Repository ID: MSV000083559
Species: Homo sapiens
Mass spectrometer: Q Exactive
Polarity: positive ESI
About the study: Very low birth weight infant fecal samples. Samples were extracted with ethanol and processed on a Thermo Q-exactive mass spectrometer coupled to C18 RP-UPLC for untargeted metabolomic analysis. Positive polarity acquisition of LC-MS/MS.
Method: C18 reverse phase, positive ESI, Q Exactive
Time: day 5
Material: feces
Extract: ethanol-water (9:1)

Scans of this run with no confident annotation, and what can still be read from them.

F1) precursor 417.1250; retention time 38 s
(70.065,100) (C4H8N+),
(84.081,6) (C5H10N+),
(112.039,31) (C5H6NO2+),
(126.037,33) (C6H8NS+),
(126.055,8) (C6H8NO2+),
(140.068,45),
(213.110,36),
(217.065,13),
(219.079,31),
(228.120,47),
(250.118,12) (C12H16N3O3+ (C4H9NO2S2 lost)),
(264.133,7) (C13H18N3O3+ (C3H7NO2S2 lost)),
(296.107,20) (C13H18N3O3S+ (C3H7NO2S lost)),
(320.073,6) (C11H18N3O4S2+ (C5H7NO lost)),
(364.186,15),
(372.104,32) (C15H22N3O4S2+ (CH3NO lost)),
(400.103,12),
(417.125,56) (C16H25N4O5S2+ precursor)
Call: Tentative composition C16H25N4O5S2+. A better scan would help confirm this.

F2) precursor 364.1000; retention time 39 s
(57.070,9) (C4H9+),
(86.097,23) (C5H12N+),
(103.039,4) (C4H7O3+),
(119.010,6) (C5H4NaO2+),
(147.005,14) (C6H4NaO3+),
(157.011,12) (C4H6NaO5+),
(167.070,4) (C9H11O3+ (C6H8NNaO5 lost)),
(188.068,31) (C9H11NNaO2+ (C6H8O6 lost)),
(200.070,15) (C12H10NO2+ (C3H9NaO6 lost)),
(222.089,8) (C13H13NNaO+ (C2H6O7 lost)),
(230.079,45) (C11H13NNaO3+ (C4H6O5 lost)),
(266.079,14),
(273.088,4),
(284.088,24) (C14H15NNaO4+ (CH4O4 lost)),
(285.092,4),
(328.079,18),
(346.091,23) (C15H17NNaO7+ (H2O lost)),
(364.100,100) (C15H19NNaO8+ precursor)
Call: Likely formula C15H19NO8 ([M+Na]+, ion C15H19NNaO8+). Class: Carboxylic acids and derivatives. Another ion of the same compound would help confirm this.

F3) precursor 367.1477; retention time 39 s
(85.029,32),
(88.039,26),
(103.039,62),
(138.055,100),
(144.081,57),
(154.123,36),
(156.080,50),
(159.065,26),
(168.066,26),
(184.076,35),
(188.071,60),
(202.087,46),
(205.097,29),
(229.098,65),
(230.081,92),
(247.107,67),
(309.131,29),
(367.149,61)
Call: Low-mass fragments fit 144.081 C10H10N+, 103.039 C4H7O3+, 88.039 C3H6NO2+, 85.029 C4H5O2+. Formula candidates: C17H23N2O7+ (100% of fragment height).

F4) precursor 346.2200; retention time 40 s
(60.081,11) (C3H10N+),
(85.029,86) (C4H5O2+),
(116.071,11) (C5H10NO2+),
(121.101,19) (C9H13+),
(139.112,17) (C9H15O+),
(140.068,56),
(150.091,23) (C9H12NO+ (C8H20O5 lost)),
(167.107,10) (C10H15O2+ (C7H17NO4 lost)),
(168.101,7) (C9H14NO2+ (C8H18O4 lost)),
(185.117,9) (C10H17O3+ (C7H15NO3 lost)),
(186.112,58) (C9H16NO3+ (C8H16O3 lost)),
(204.123,13) (C9H18NO4+ (C8H14O2 lost)),
(225.124,7),
(269.138,8) (C14H21O5+ (C3H11NO lost)),
(293.149,53),
(311.160,34),
(329.170,12),
(346.223,100) (C17H32NO6+ precursor)
Call: Likely the lipid CAR 10:1;O2 (C17H31NO6, [M+H]+).

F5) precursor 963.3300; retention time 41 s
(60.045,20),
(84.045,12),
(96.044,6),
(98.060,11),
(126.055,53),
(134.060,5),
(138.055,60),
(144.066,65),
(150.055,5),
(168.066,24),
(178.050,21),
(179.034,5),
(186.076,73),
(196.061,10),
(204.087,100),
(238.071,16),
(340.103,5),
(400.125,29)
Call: Low-mass fragments fit 144.066 C6H10NO3+, 84.045 C4H6NO+, 60.045 C2H6NO+.

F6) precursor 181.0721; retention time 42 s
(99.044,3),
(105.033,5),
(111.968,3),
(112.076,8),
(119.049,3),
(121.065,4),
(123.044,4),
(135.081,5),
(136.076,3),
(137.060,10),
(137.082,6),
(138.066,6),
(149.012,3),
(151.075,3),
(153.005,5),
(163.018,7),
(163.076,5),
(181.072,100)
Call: Likely formula C7H8N4O2 ([M+H]+, ion C7H9N4O2+).

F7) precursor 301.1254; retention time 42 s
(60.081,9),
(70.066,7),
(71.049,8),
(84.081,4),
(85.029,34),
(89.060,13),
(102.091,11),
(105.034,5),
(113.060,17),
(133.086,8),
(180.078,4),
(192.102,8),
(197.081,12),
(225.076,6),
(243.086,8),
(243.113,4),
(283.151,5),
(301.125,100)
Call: Low-mass fragments fit 89.060 C4H9O2+, 85.029 C4H5O2+, 84.081 C5H10N+, 70.066 C4H8N+, 60.081 C3H10N+. Commonly read as 89.060 (polyethylene glycol unit), 85.029 (the acylcarnitine marker), 70.066 (proline immonium), though other structures fit.

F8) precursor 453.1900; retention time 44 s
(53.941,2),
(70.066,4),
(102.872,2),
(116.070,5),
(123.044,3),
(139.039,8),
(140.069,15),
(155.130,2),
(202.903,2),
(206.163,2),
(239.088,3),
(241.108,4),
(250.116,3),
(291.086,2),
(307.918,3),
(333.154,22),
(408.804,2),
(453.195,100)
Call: Low-mass fragments fit 116.070 C5H10NO2+, 70.066 C4H8N+. Commonly read as 70.066 (proline immonium), though other structures fit.

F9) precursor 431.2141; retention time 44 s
(84.045,29) (C4H6NO+),
(101.071,8) (C4H9N2O+),
(126.055,100) (C6H8NO2+),
(127.058,6),
(138.055,15) (C7H8NO2+),
(140.068,23),
(168.065,7) (C8H10NO3+),
(169.097,8) (C8H13N2O2+),
(186.076,6) (C8H12NO4+),
(204.087,33) (C8H14NO5+),
(211.108,45) (C10H15N2O3+),
(228.135,16) (C10H18N3O3+)
Call: Tentative composition C18H31N4O8+.

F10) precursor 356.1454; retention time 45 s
(70.065,17) (C4H8N+),
(84.045,18) (C4H6NO+),
(116.071,100) (C5H10NO2+),
(117.074,5),
(195.076,7) (C9H11N2O3+ (C6H11NO4 lost)),
(213.087,5) (C9H13N2O4+ (C6H9NO3 lost)),
(241.082,5) (C10H13N2O5+ (C5H9NO2 lost))
Call: Likely formula C15H21N3O7 ([M+H]+, ion C15H22N3O7+).
Chance of each structure: 0.18 Glu-Glu-Pro, NC(CCC(=O)O)C(=O)NC(CCC(=O)O)C(=O)N1CCCC1C(=O)O as [M+H-H2O]+; 0.13 O=C(O)CCC(NC(=O)C1CCC(=O)N1)C(=O)N1CCCC1C(=O)O as [M+H]+ (in silico); 0.69 other

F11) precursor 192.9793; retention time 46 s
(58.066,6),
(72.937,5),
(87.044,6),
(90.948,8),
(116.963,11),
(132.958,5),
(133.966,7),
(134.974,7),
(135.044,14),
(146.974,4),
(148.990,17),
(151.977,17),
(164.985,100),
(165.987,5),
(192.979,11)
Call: Likely inorganic or metal-containing ion.

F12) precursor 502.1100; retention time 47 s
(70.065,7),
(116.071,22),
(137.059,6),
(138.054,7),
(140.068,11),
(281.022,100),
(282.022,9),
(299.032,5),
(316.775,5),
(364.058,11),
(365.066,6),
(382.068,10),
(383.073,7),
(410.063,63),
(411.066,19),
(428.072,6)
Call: Low-mass fragments fit 116.071 C5H10NO2+, 70.065 C4H8N+. Formula candidates: C25H21NNaO9+ (96% of fragment height).

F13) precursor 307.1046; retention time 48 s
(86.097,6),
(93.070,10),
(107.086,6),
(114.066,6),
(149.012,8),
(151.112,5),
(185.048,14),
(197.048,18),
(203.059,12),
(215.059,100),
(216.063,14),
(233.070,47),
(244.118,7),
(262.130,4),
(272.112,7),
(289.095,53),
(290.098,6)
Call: Neutral losses: H2O to 289.095. Low-mass fragments fit 107.086 C8H11+, 93.070 C7H9+, 86.097 C5H12N+.

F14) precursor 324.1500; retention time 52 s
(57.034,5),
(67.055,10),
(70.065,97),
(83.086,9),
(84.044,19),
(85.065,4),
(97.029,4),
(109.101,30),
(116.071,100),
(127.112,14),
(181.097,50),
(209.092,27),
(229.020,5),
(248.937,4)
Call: Low-mass fragments fit 116.071 C5H10NO2+, 109.101 C8H13+, 84.044 C4H6NO+, 83.086 C6H11+, 70.065 C4H8N+, 67.055 C5H7+, 57.034 C3H5O+. Commonly read as 84.044 (glutamate or glutamine fragment), 70.065 (proline immonium), though other structures fit.

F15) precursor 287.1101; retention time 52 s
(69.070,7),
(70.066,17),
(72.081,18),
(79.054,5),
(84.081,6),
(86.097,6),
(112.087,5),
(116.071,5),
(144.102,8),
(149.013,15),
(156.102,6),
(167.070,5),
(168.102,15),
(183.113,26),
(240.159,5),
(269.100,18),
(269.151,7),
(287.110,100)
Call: Neutral losses: H2O to 269.100. Low-mass fragments fit 116.071 C5H10NO2+, 86.097 C5H12N+, 84.081 C5H10N+, 79.054 C6H7+, 72.081 C4H10N+, 70.066 C4H8N+, 69.070 C5H9+. Commonly read as 86.097 (leucine or isoleucine immonium), 84.081 (lysine or pipecolate immonium), 70.066 (proline immonium), though other structures fit.

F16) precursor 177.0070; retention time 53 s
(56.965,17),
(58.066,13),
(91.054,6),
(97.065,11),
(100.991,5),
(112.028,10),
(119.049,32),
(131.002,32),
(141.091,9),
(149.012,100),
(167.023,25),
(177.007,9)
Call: Reads as calcium adduct ion (CaC4H9O5+).

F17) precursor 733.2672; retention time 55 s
(116.070,4) (C5H10NO2+),
(138.053,11) (C5H9NNaO2+),
(235.069,9),
(263.064,12),
(281.074,13),
(378.128,100),
(379.130,13)
Call: Likely formula C15H21N3O7 ([2M+Na]+, ion C30H42N6NaO14+). Another ion of the same compound would help confirm this.

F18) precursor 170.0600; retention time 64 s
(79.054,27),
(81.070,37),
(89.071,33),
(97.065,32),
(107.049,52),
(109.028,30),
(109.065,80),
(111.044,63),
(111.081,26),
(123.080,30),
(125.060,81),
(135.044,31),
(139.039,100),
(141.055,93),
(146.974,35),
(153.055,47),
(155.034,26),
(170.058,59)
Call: Low-mass fragments fit 89.071 C3H9N2O+.

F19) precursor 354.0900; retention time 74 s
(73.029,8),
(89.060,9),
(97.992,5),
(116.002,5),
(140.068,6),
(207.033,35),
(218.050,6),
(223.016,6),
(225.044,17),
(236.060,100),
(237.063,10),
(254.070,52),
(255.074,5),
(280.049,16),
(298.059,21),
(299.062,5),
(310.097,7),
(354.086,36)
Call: Low-mass fragments fit 89.060 C4H9O2+, 73.029 C3H5O2+.

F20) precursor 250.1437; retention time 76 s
(59.050,2) (C3H7O+ (C11H13NO2 lost)),
(70.065,4) (C4H8N+ (C10H12O3 lost)),
(81.070,5) (C6H9+ (C8H11NO3 lost)),
(85.065,5) (C5H9O+ (C9H11NO2 lost)),
(95.086,2) (C7H11+ (C7H9NO3 lost)),
(109.065,2) (C7H9O+ (C7H11NO2 lost)),
(111.081,5) (C7H11O+ (C7H9NO2 lost)),
(134.033,2),
(138.053,2),
(149.012,2),
(154.084,3),
(155.070,2) (C8H11O3+ (C6H9N lost)),
(155.107,4) (C9H15O2+ (C5H5NO lost)),
(161.096,5) (C11H13O+ (C3H7NO2 lost)),
(191.069,2) (C11H11O3+ (C3H9N lost)),
(197.118,5) (C11H17O3+ (C3H3N lost)),
(215.128,4),
(250.144,100) (C14H20NO3+ precursor)
Call: Tentative composition C14H20NO3+.

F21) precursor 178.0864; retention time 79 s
(56.965,6),
(58.066,10) (C3H8N+ (C7H4O2 lost)),
(91.054,12) (C7H7+ (C3H5NO2 lost)),
(119.049,33) (C8H7O+ (C2H5NO lost)),
(131.002,9),
(136.076,100) (C8H10NO+ (C2H2O lost)),
(137.079,9),
(149.012,29),
(167.023,7)
Call: Likely formula C10H11NO2 ([M+H]+, ion C10H12NO2+).

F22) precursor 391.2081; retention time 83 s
(57.070,10) (C4H9+),
(71.086,18) (C5H11+),
(86.096,5) (C5H12N+),
(116.071,12) (C5H10NO2+),
(149.023,100) (C8H5O3+),
(150.027,7),
(164.107,7) (C10H14NO+),
(167.034,11) (C8H7O4+),
(212.128,5) (C11H18NO3+ (C6H13NO5 lost)),
(229.155,7) (C11H21N2O3+ (C6H10O5 lost)),
(230.139,24) (C11H20NO4+ (C6H11NO4 lost)),
(298.092,13),
(303.086,5),
(307.165,33) (C16H23N2O4+ (CH8O4 lost)),
(308.168,5),
(355.187,32) (C17H27N2O6+ (2 H2O lost)),
(356.189,6),
(373.198,7) (C17H29N2O7+ (H2O lost))
Call: Likely formula C17H30N2O8 ([M+H]+, ion C17H31N2O8+). A better scan would help confirm this.
Chance of each structure for C17H30N2O8 [M+H]+: 0.13 CC(C)CC(NCC(=O)C(O)C(O)C(O)CO)C(=O)N1CCCC1C(=O)O (in silico); 0.87 other

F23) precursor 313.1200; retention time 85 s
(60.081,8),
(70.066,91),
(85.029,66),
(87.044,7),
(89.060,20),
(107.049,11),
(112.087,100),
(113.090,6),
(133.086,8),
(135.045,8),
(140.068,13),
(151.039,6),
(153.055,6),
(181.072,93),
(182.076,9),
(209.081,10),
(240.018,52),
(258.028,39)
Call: Low-mass fragments fit 89.060 C4H9O2+, 87.044 C4H7O2+, 85.029 C4H5O2+, 70.066 C4H8N+, 60.081 C3H10N+. Commonly read as 89.060 (polyethylene glycol unit), 85.029 (the acylcarnitine marker), 70.066 (proline immonium), though other structures fit. Formula candidates: C17H17N2O4+ (81% of fragment height).

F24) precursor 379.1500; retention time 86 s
(85.029,6) (C4H5O2+),
(93.070,5) (C7H9+),
(137.060,32) (C8H9O2+),
(155.071,7) (C8H11O3+),
(181.086,100) (C10H13O3+ (C8H10N2O4 lost)),
(182.090,18),
(199.061,11) (C9H11O5+ (C9H12N2O2 lost)),
(199.097,43) (C10H15O4+ (C8H8N2O3 lost)),
(200.099,10),
(301.117,8) (C16H17N2O4+ (C2H6O3 lost)),
(319.129,23) (C16H19N2O5+ (C2H4O2 lost)),
(320.131,6),
(361.141,12) (C18H21N2O6+ (H2O lost)),
(379.151,28) (C18H23N2O7+ precursor)
Call: Likely formula C18H22N2O7 ([M+H]+, ion C18H23N2O7+).

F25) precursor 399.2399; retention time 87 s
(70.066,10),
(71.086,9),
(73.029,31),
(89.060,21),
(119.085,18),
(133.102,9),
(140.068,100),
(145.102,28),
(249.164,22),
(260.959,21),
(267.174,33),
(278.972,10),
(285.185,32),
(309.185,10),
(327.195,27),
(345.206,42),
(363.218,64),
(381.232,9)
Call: Neutral losses: 2 H2O to 363.218, 3 H2O to 345.206. Low-mass fragments fit 145.102 C11H13+, 133.102 C10H13+, 119.085 C9H11+, 89.060 C4H9O2+, 73.029 C3H5O2+, 71.086 C5H11+, 70.066 C4H8N+. Commonly read as 89.060 (polyethylene glycol unit), though other structures fit. Formula candidates: C22H31N4O3+ (89% of fragment height).
